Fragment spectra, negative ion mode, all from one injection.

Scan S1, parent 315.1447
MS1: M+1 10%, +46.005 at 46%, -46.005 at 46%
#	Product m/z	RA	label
1	59.0138	999	C2H3O2-
2	87.9997	177
3	143.0716	206	C7H11O3-
4	234.9399	180
5	309.0888	169
Ion formula probably C15H23O7-. This scan alone may not settle the call. Estimated probability 0.88. Retention 1644 s. Collision energy 30.

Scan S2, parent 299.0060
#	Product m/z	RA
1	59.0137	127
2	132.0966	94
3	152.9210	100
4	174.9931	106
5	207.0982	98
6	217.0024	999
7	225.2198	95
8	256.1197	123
Candidate ion formulas, none certain: C9H4FN4O7- (41% of fragment height). The spectrum may be mixed. Retention 1644 s. Collision energy 30.

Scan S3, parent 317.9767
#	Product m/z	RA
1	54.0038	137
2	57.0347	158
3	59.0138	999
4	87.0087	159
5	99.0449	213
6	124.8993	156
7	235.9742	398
Unknown. The spectrum may be mixed. Retention 1644 s. Collision energy 30.

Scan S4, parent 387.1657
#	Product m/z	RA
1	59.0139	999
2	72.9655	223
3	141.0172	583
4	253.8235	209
Ion formula probably C18H27O9-. The spectrum may be mixed. Retention 1644 s. Collision energy 30.

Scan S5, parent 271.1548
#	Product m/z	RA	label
1	87.0088	999	C3H3O3-
2	188.0988	542
Ion formula probably C14H23O5-. This scan alone may not settle the call. Estimated probability 0.83. The spectrum may be mixed. Retention 1644 s. Collision energy 30.

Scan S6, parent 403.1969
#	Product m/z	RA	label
1	59.0139	999	C2H3O2-
2	61.9875	302
3	84.9116	281
4	97.0656	329	C6H9O-
5	345.1784	303
Ion formula probably C19H31O9-. Estimated probability 0.64. The spectrum may be mixed. Retention 1645 s. Collision energy 30.

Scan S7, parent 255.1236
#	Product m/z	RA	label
1	87.0086	958	C3H3O3-
2	173.0450	999	C7H9O5- (C6H10 lost)
Ion formula probably C13H19O5-. Estimated probability 0.83. The spectrum may be mixed. Retention 1645 s. Collision energy 30.

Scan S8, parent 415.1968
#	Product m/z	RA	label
1	59.0137	999	C2H3O2-
2	81.0911	249
3	87.0089	413	C3H3O3-
4	310.0073	199
Ion formula probably C20H31O9-. Estimated probability 0.90. The spectrum may be mixed. Retention 1645 s. Collision energy 30.

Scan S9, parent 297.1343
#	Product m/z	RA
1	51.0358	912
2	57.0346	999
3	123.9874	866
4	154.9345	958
Ion formula probably C15H21O6-. This scan alone may not settle the call. The spectrum may be mixed. Retention 1645 s. Collision energy 30.

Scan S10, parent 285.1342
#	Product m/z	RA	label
1	59.0138	999	C2H3O2-
2	79.8969	369
3	121.0299	358	C7H5O2-
Ion formula probably C14H21O6-. Estimated probability 0.90. The spectrum may be mixed. Retention 1645 s. Collision energy 30.

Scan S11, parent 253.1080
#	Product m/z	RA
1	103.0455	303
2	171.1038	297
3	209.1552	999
Ion formula probably C13H17O5-. This ion alone may not settle the call. The spectrum may be mixed. Retention 1645 s. Collision energy 30.

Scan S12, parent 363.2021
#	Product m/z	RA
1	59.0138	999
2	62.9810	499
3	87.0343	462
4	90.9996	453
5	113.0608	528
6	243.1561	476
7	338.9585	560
Ion formula probably C17H31O8-. This scan alone may not settle the call. Much of the strong signal is not assigned to this ion. The spectrum may be mixed. Retention 1645 s. Collision energy 30.

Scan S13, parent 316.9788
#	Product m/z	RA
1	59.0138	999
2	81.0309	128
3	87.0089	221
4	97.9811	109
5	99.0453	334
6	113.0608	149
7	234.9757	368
Likely salt cluster ion: C2H11O9Na6-. Estimated probability 0.93. The spectrum may be mixed. Retention 1645 s. Collision energy 30.

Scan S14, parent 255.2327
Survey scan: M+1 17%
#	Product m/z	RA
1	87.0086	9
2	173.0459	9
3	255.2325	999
Ion formula probably C16H31O2-. This scan alone may not settle the call. Retention 1646 s. Collision energy 30.

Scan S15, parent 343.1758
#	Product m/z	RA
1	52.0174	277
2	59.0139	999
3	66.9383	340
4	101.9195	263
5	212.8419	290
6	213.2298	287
Ion formula probably C17H27O7-. The spectrum may be mixed. Retention 1646 s. Collision energy 30.

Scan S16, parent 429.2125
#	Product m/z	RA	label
1	59.0138	999	C2H3O2-
2	113.0612	557	C6H9O2-
3	130.9111	530
4	340.9200	480
Ion formula probably C21H33O9-. Estimated probability 0.85. The spectrum may be mixed. Retention 1646 s. Collision energy 30.

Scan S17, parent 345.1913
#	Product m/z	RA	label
1	59.0138	999	C2H3O2-
2	87.0088	334	C3H3O3-
3	143.0730	193
4	183.1360	173
5	189.1491	178	C10H21O3-
Ion formula probably C17H29O7-. Estimated probability 0.90. The spectrum may be mixed. Retention 1646 s. Collision energy 30.

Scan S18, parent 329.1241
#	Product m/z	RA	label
1	59.0140	999	C2H3O2-
2	87.0088	305	C3H3O3-
3	143.0714	589	C7H11O3-
Ion formula probably C15H21O8-. This scan alone may not settle the call. Estimated probability 0.86. The spectrum may be mixed. Retention 1646 s. Collision energy 30.

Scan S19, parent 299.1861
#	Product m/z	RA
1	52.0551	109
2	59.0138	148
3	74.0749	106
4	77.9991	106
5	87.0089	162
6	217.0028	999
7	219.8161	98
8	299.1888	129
Ion formula probably C16H27O5-. This ion alone may not settle the call. Much of the strong signal is not assigned to this ion. The spectrum may be mixed. Retention 1646 s. Collision energy 30.

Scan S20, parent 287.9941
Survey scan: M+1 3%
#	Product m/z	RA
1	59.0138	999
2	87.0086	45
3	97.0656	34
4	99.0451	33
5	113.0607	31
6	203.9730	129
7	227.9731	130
Candidate ion formulas, none certain: C8H8N3O5P2- (74% of fragment height); C6H11NO8PS- (88% of fragment height). Precursor loses C2H4O2 to 227.9731. Retention 1647 s. Collision energy 30.

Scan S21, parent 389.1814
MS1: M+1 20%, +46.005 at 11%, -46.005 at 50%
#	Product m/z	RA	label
1	59.0138	999	C2H3O2-
2	191.1197	145
3	256.8347	153
4	259.9604	141
Ion formula probably C18H29O9-. Estimated probability 0.66. Retention 1647 s. Collision energy 30.

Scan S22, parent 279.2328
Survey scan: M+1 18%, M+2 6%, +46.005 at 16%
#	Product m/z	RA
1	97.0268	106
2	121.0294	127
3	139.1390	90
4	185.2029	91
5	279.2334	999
Composition C18H31O2-; not identified further. This scan alone may not settle the call. Retention 1647 s. Collision energy 30.

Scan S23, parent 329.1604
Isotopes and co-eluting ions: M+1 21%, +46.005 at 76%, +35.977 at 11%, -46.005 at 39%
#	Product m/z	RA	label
1	59.0138	999	C2H3O2-
2	71.9071	198
3	87.0087	287	C3H3O3-
4	131.1232	207
5	143.0710	241	C7H11O3-
6	329.1592	472	C16H25O7- (precursor)
Ion formula probably C16H25O7-. Estimated probability 0.72. Retention 1647 s. Collision energy 30.

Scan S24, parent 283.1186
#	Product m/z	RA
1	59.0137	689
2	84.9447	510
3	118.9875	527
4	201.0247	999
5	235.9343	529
Ion formula probably C14H19O6-. This scan alone may not settle the call. The spectrum may be mixed. Retention 1647 s. Collision energy 30.

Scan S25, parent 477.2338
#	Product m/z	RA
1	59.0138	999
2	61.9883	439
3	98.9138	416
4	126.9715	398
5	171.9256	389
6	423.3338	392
Ion formula probably C22H37O11-. This scan alone may not settle the call. Much of the strong signal is not assigned to this ion. The spectrum may be mixed. Retention 1647 s. Collision energy 30.

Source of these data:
Source: Caenorhabditis elegans
MS platform: Thermo Orbitrap ID-X Tribrid
Method: negative mode lipidomics, C18
Medium: NGM plates with OP50, 51 mM NaCl
Time: day 1 adult
Genotype: osm-8(dr170) mutant
Material: whole worms (day 1 adults)
Run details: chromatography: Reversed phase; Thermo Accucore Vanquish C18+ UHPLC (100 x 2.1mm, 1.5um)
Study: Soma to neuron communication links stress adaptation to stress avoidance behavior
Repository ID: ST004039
